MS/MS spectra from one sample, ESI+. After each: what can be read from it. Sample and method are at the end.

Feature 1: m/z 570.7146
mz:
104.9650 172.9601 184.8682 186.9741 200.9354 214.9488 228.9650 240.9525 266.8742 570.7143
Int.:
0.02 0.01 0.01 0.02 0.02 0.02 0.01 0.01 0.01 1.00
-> Likely inorganic or metal-containing ion. (p = 0.65). tR 435 s.

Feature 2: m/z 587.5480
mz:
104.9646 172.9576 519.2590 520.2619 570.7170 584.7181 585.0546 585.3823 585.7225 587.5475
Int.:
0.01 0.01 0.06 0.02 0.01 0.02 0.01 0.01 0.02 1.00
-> Likely inorganic or metal-containing ion. This scan alone may not settle the call. (p = 0.78). tR 438 s.

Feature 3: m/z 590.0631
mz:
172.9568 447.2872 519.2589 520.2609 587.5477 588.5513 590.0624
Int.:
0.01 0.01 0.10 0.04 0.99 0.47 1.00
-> Likely inorganic or metal-containing ion. (p = 0.80). tR 446 s.

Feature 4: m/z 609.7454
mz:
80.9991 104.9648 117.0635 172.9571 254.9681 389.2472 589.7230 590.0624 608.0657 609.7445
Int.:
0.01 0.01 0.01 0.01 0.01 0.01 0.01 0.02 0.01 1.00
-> Likely inorganic or metal-containing ion. This scan alone may not settle the call. (p = 0.78). tR 452 s.

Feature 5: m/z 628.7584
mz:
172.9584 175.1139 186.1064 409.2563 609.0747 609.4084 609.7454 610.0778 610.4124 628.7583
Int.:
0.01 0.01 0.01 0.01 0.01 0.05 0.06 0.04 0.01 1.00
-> Likely inorganic or metal-containing ion. This scan alone may not settle the call. (p = 0.78). tR 460 s.

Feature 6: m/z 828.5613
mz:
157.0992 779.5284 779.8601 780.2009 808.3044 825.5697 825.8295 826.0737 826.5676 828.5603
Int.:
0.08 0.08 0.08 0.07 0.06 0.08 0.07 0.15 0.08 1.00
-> Not annotated. tR 471 s.

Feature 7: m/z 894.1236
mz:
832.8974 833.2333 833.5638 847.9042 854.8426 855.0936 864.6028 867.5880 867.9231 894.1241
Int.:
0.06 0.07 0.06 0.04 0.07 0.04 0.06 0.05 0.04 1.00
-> No confident match or formula. tR 490 s.

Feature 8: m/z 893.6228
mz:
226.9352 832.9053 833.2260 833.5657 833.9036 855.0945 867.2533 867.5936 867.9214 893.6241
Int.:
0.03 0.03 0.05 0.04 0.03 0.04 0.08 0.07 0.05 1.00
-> Unknown. tR 497 s.

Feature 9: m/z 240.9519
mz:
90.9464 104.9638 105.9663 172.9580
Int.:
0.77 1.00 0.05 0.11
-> Likely inorganic or metal-containing ion. (p = 0.80). tR 561 s.

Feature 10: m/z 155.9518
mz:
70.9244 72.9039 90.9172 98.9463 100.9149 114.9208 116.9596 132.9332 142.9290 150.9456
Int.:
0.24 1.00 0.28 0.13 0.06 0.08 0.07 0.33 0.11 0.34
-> Likely inorganic or metal-containing ion. (p = 0.80). tR 571 s.

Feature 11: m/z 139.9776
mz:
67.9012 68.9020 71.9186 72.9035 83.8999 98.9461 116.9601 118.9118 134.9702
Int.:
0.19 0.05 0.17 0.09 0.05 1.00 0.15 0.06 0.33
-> Likely inorganic or metal-containing ion. (p = 0.80). tR 576 s.

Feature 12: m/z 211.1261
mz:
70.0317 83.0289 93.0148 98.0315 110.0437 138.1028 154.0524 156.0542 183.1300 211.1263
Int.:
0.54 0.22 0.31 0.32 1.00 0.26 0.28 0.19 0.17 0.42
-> Precursor loses CO to 183.1300. tR 581 s.

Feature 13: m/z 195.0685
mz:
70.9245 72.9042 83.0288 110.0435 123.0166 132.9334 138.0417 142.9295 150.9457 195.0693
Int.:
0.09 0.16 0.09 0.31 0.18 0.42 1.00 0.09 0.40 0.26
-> Likely inorganic or metal-containing ion. This scan alone may not settle the call. (p = 0.78). tR 582 s.

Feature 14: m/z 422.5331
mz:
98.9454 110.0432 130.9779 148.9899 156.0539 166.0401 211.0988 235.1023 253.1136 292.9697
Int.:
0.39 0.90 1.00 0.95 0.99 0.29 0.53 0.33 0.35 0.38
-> Likely inorganic or metal-containing ion. This scan alone may not settle the call. (p = 0.77). tR 600 s.

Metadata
Species: Paenibacillus
MS platform: impact HD
Sample metadata: medium: Nutrient Broth; treatment: no additive; time: 48 h; material: bacterial culture extract
Study: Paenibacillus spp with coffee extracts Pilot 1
